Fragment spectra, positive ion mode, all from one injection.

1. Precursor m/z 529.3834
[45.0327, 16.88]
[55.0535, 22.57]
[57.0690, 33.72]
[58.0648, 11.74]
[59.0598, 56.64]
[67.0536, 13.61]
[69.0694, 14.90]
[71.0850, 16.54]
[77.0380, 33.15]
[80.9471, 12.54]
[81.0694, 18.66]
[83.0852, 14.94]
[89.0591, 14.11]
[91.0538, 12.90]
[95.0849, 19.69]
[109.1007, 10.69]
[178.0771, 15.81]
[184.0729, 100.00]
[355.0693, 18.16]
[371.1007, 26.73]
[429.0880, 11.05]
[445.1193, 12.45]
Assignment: By mass alone: 91.0538 C7H7+, 83.0852 C6H11+, 58.0648 C3H8N+. Eluted at 18.8 min.

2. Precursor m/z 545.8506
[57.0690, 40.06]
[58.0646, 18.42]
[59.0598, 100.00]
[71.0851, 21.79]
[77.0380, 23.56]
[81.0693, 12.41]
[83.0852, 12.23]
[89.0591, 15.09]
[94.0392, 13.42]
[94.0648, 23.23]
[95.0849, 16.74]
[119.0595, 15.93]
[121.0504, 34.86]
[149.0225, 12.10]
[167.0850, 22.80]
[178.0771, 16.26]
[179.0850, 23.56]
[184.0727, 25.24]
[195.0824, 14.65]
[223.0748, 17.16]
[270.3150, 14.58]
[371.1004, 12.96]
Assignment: By mass alone: 94.0648 C6H8N+, 83.0852 C6H11+. Eluted at 18.9 min.

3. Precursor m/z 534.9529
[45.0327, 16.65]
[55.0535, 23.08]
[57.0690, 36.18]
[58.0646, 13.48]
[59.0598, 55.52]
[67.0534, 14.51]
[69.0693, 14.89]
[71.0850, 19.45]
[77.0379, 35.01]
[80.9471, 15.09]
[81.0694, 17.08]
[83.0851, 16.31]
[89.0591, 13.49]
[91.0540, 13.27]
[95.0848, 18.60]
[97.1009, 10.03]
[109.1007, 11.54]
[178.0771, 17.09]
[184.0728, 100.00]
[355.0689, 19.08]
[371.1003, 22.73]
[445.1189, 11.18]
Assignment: By mass alone: 97.1009 C7H13+, 91.0540 C7H7+, 83.0851 C6H11+. Eluted at 18.9 min.

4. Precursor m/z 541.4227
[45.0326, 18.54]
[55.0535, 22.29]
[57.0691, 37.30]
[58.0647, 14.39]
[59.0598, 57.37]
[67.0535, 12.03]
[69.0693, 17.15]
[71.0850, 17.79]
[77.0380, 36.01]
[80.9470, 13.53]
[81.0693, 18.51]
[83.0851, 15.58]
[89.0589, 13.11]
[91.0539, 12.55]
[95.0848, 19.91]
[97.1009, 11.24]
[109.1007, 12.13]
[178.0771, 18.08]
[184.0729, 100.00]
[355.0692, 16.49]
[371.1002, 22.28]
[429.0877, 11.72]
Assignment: By mass alone: 97.1009 C7H13+, 91.0539 C7H7+. Eluted at 18.9 min.

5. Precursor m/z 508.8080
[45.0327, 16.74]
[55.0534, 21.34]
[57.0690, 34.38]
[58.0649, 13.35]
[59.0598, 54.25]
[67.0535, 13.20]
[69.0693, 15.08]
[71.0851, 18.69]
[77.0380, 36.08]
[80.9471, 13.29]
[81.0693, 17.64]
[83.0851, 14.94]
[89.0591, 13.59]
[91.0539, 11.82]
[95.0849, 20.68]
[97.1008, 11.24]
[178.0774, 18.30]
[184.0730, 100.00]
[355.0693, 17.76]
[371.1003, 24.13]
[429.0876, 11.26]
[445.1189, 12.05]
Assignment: By mass alone: 97.1008 C7H13+, 91.0539 C7H7+, 58.0649 C3H8N+. Eluted at 18.9 min.

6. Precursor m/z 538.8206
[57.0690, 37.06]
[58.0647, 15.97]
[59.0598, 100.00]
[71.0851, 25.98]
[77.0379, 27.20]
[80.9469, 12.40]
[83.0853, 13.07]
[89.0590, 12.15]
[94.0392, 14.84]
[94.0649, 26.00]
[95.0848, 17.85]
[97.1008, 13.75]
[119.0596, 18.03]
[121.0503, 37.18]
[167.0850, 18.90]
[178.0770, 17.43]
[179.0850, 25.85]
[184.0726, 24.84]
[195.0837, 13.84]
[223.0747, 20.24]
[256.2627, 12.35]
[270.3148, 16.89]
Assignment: By mass alone: 94.0649 C6H8N+, 83.0853 C6H11+, 71.0851 C5H11+. Eluted at 18.9 min.

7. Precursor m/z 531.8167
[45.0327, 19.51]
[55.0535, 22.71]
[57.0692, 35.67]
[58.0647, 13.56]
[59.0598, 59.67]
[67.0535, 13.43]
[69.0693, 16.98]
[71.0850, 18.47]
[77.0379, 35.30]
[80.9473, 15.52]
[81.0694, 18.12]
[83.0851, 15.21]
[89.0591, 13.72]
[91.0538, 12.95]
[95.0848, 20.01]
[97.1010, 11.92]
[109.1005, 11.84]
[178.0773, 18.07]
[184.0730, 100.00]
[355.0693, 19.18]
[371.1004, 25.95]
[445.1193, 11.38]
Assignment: By mass alone: 97.1010 C7H13+, 83.0851 C6H11+, 58.0647 C3H8N+. Eluted at 18.9 min.

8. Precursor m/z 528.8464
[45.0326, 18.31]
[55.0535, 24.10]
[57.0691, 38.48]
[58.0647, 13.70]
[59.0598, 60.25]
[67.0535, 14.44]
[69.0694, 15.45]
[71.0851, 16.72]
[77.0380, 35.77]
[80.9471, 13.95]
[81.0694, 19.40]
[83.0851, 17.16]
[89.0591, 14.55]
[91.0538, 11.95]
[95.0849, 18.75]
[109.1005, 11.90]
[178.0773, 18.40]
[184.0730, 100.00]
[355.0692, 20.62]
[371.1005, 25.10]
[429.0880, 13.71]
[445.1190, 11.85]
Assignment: By mass alone: 71.0851 C5H11+. Eluted at 18.9 min.

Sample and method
Source given for the study: Water
Material: river water passive sampler extract
Method: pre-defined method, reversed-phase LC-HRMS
